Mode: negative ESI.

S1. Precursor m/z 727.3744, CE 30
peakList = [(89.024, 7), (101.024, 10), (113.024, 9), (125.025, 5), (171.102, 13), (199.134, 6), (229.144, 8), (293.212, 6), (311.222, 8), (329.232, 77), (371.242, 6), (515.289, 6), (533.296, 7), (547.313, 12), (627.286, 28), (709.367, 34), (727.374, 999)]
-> Ranked ion formulas (unconfirmed): C44H56O7P- (96% of fragment height). If C44H56O7P-: fragments: 709.367 C44H54O6P-, 627.286 C38H44O6P-, 311.222 C18H31O4-, 293.212 C18H29O3-, 229.144 C12H21O4-, 199.134 C11H19O3-, 171.102 C9H15O3-, 125.025 C6H5O3-, 113.024 C5H5O3-, 101.024 C4H5O3-, 89.024 C3H5O3-. Eluted at 4.0 min.

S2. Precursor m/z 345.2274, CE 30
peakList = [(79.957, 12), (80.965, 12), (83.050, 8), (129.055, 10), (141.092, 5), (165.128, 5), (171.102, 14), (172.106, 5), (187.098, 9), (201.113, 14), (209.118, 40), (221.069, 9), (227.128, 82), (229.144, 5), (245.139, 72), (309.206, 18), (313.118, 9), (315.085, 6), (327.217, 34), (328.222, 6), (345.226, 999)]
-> A weak lead: FA 18:1;O4, C18H34O6, [M-H]-. (p = 0.58). Eluted at 4.0 min.
Peak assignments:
- m/z 345.226 C18H33O6- (precursor)
- m/z 327.217 C18H31O5- loss of H2O
- m/z 309.206 C18H29O4- loss of 2 H2O
- m/z 245.139 C12H21O5- loss of C6H12O
- m/z 229.144 C12H21O4- loss of C6H12O2
- m/z 227.128 C12H19O4- loss of C6H14O2
- m/z 201.113 C10H17O4- loss of C8H16O2
- m/z 187.098 C9H15O4- loss of C9H18O2
- m/z 171.102 C9H15O3- loss of C9H18O3
- m/z 165.128 C11H17O- loss of C7H16O5
- m/z 141.092 C8H13O2-
- m/z 129.055 C6H9O3-
- m/z 83.050 C5H7O-

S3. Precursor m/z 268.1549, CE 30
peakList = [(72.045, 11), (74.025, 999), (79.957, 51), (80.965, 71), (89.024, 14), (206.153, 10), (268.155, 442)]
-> Best ion formula, uncertain: C14H22NO4-. (p = 0.81). Eluted at 4.0 min.
Peak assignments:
- m/z 268.155 C14H22NO4- (precursor)
- m/z 74.025 C2H4NO2- loss of C12H18O2

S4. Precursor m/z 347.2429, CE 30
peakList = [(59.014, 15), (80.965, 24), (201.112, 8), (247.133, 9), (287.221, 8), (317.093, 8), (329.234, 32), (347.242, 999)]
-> Best ion formula, uncertain: C18H35O6-. Eluted at 4.0 min.

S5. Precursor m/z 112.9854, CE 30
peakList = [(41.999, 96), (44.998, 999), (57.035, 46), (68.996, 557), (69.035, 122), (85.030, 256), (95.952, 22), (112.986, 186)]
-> C2F3O2-; most likely C2HF3O2 as [M-H]-. No structure assigned. Much of the strong signal is not assigned to this ion. Eluted at 4.0 min.

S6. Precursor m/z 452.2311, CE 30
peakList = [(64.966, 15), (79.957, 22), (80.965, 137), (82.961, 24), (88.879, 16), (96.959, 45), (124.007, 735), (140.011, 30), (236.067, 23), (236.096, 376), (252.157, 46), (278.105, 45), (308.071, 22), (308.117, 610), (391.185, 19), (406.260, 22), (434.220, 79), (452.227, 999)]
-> Ranked ion formulas (unconfirmed): C20H38NO8S- (72% of fragment height). If right, neutral C20H39NO8S, [M-H]-. If C20H38NO8S-: peaks explained: 434.220 C20H36NO7S-, 308.117 C12H22NO6S-, 236.096 C9H18NO4S-, 124.007 C2H6NO3S-, 96.959 HO4S-, 80.965 HO3S-. Precursor loses H2O to 434.220. Eluted at 4.0 min.

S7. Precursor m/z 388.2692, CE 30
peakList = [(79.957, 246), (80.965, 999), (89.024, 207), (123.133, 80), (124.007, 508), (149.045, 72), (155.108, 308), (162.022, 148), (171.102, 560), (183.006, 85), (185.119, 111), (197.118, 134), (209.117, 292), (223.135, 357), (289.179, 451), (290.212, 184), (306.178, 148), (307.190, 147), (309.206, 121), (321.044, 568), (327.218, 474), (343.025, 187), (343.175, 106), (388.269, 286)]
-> Fragments with one fitting formula: 171.102 C9H15O3-, 149.045 C5H9O5-, 89.024 C3H5O3-. Often a marker: 89.024 (lactate); isomers are possible. Eluted at 4.0 min.

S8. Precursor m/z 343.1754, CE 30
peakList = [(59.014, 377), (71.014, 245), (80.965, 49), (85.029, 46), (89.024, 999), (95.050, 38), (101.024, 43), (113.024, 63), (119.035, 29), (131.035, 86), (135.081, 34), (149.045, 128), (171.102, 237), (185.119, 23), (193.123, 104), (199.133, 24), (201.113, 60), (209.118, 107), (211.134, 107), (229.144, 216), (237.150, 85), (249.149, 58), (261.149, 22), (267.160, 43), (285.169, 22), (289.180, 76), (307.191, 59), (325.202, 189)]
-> C17H27O7-; most likely C17H28O7 as [M-H]-. No structure assigned. (p = 0.83) The spectrum may be mixed. Eluted at 4.0 min.
Peak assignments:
- m/z 267.160 C15H23O4- loss of C2H4O3
- m/z 249.149 C15H21O3- loss of C2H6O4
- m/z 237.150 C14H21O3- loss of C3H6O4
- m/z 229.144 C12H21O4- loss of C5H6O3
- m/z 211.134 C12H19O3- loss of C5H8O4
- m/z 209.118 C12H17O3- loss of C5H10O4
- m/z 201.113 C10H17O4- loss of C7H10O3
- m/z 193.123 C12H17O2- loss of C5H10O5
- m/z 171.102 C9H15O3- loss of C8H12O4
- m/z 149.045 C5H9O5- loss of C12H18O2
- m/z 131.035 C5H7O4-
- m/z 113.024 C5H5O3-
- m/z 101.024 C4H5O3-
- m/z 89.024 C3H5O3-
- m/z 85.029 C4H5O2-
- m/z 71.014 C3H3O2-
- m/z 59.014 C2H3O2-

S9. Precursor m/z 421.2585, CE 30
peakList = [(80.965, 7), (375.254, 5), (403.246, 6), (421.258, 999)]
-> Ion formula C24H37O6-; adduct and structure open. Eluted at 4.1 min.

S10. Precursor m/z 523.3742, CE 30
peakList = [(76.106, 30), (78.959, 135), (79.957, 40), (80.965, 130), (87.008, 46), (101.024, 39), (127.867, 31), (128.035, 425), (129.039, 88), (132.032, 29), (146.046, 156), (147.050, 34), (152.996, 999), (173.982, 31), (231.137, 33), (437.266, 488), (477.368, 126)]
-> Precursor loses CH2O2 to 477.368. Fragments with one fitting formula: 146.046 C5H8NO4-, 128.035 C5H6NO3-. Eluted at 4.1 min.

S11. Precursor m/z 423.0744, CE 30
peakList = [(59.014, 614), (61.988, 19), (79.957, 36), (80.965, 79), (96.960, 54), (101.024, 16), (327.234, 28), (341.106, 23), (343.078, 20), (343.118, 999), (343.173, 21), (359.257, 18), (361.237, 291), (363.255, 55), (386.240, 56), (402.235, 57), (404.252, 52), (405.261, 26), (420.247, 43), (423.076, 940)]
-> C19H19O9S-; most likely C18H18O7S as [M+HCOO]-. No structure assigned. This ion alone may not settle the call. (p = 0.84). Eluted at 4.1 min.
Peak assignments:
- m/z 423.076 C19H19O9S- (precursor)
- m/z 343.118 C19H19O6- loss of SO3
- m/z 96.960 HO4S-
- m/z 80.965 HO3S-
- m/z 59.014 C2H3O2-

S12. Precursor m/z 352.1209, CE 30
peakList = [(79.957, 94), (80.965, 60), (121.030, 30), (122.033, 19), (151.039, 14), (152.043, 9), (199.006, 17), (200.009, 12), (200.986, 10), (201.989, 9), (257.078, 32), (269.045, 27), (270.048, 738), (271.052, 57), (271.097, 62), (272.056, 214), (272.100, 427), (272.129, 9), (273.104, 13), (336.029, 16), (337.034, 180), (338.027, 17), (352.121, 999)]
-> Not annotated. The spectrum may be mixed. Eluted at 4.1 min.

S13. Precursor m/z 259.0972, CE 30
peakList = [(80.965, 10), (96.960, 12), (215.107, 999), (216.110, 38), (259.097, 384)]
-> C15H15O4-; most likely C15H16O4 as [M-H]-. No structure assigned. (p = 0.85). Eluted at 4.1 min.
Peak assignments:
- m/z 259.097 C15H15O4- (precursor)
- m/z 215.107 C14H15O2- loss of CO2

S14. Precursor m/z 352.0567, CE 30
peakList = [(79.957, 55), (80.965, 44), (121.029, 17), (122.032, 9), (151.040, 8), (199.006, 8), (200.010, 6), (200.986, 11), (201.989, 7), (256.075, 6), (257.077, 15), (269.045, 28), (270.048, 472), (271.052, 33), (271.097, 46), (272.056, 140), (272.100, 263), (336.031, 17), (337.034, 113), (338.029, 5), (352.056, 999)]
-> Ion formula C16H15O7S-; adduct and structure open. What was isolated is the M+1 isotope of that ion. Eluted at 4.1 min.

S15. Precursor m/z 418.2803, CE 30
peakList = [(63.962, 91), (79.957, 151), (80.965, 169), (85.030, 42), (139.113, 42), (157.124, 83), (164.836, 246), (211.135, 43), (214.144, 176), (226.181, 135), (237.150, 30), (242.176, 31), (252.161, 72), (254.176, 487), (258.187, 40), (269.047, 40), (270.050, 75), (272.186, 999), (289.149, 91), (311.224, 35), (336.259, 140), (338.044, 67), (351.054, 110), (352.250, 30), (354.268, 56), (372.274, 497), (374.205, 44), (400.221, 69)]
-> Best ion formula, uncertain: C21H40NO7-. (p = 0.61). Eluted at 4.1 min.
Peak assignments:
- m/z 372.274 C20H38NO5- loss of CH2O2
- m/z 272.186 C14H26NO4- loss of C7H14O3
- m/z 254.176 C14H24NO3- loss of C7H16O4
- m/z 226.181 C13H24NO2- loss of C8H16O5
- m/z 214.144 C11H20NO3-
- m/z 157.124 C9H17O2-
- m/z 139.113 C9H15O-
- m/z 85.030 C4H5O2-

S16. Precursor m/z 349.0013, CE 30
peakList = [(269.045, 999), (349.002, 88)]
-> C15H9O8S-; most likely C15H10O8S as [M-H]-. No structure assigned. A better scan would help confirm this. (p = 0.87). Eluted at 4.1 min.
Peak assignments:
- m/z 349.002 C15H9O8S- (precursor)
- m/z 269.045 C15H9O5- loss of SO3

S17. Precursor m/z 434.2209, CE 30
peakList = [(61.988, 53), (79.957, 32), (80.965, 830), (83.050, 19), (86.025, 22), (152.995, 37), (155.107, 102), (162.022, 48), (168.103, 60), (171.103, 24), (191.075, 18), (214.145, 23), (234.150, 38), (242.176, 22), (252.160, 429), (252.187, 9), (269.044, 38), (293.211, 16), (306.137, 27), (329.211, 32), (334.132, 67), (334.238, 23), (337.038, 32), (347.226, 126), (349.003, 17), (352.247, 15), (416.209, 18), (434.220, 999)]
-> Ranked ion formulas (unconfirmed): C20H36NO7S- (78% of fragment height). If C20H36NO7S-: peaks explained: 347.226 C18H35O4S-, 334.132 C14H24NO6S-, 252.160 C14H22NO3-, 234.150 C14H20NO2-, 168.103 C9H14NO2-, 162.022 C5H8NO3S-, 155.107 C9H15O2-, 80.965 HO3S-. Eluted at 4.1 min.

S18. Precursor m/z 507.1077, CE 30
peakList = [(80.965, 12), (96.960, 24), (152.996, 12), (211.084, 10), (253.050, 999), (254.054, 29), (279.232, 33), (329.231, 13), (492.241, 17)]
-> Best ion formula, uncertain: C30H19O8-. (p = 0.82). Eluted at 4.2 min.
Peak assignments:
- m/z 253.050 C15H9O4-

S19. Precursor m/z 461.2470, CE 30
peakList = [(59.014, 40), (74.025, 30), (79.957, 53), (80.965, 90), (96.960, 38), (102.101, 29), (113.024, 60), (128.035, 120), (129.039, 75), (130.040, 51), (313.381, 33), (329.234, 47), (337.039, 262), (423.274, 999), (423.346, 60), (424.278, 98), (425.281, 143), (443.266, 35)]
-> Best ion formula, uncertain: C24H40ClO6-. What was isolated is the M+2 isotope of that ion. (p = 0.71). Eluted at 4.2 min.

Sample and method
Source: Mus musculus
Acquired on: Thermo Orbitrap Exploris 120
Sample: strain: C57BL/6J; treatment: sodium fluoride (gavage); time: 8 weeks; dose: 24 mg/kg; material: ileal contents; extract: 80% methanol-water
Dataset: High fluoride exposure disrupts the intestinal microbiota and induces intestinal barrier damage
